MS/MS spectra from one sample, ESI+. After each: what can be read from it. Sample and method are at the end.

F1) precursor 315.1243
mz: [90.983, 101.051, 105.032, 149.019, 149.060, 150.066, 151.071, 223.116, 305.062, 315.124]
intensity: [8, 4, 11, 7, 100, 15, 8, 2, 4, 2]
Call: [M+H]+ of C18H18O5, probably Diethylene glycol dibenzoate, O=C(OCCOCCOC(=O)c1ccccc1)c1ccccc1. Retention time: 82 s.
Ranked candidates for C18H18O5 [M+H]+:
87% Diethylene glycol dibenzoate, O=C(OCCOCCOC(=O)c1ccccc1)c1ccccc1
13% none of these
Peaks:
105.032 C7H5O+ benzoyl
149.060 C9H9O2+
315.124 C18H19O5+ precursor

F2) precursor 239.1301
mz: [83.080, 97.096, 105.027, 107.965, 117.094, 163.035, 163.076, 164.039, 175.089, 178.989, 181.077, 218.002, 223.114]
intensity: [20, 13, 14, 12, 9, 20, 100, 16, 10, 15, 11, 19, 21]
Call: The ion is C13H19O4+. This scan alone may not settle the call. Much of the strong signal is not assigned to this ion. Retention time: 125 s.

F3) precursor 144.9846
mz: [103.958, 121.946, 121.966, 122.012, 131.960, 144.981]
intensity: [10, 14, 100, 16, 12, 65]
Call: Likely inorganic or metal-containing ion. This scan alone may not settle the call. Retention time: 201 s.

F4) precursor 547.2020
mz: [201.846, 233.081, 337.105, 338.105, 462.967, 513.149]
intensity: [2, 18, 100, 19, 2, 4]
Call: Formula candidates: C28H32N2NaO8+ 0.17. Retention time: 228 s.

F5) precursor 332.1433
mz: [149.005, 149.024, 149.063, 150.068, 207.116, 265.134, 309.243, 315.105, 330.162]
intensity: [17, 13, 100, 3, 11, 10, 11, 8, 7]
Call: Ion formula probably C16H23NNaO5+. Another ion of the same compound would help confirm this. Much of the strong signal is not assigned to this ion. Retention time: 446 s.

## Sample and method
MS platform: maXis
Run details: run type: blank; method: reverse phase C18, positive ESI, maXis II
Title: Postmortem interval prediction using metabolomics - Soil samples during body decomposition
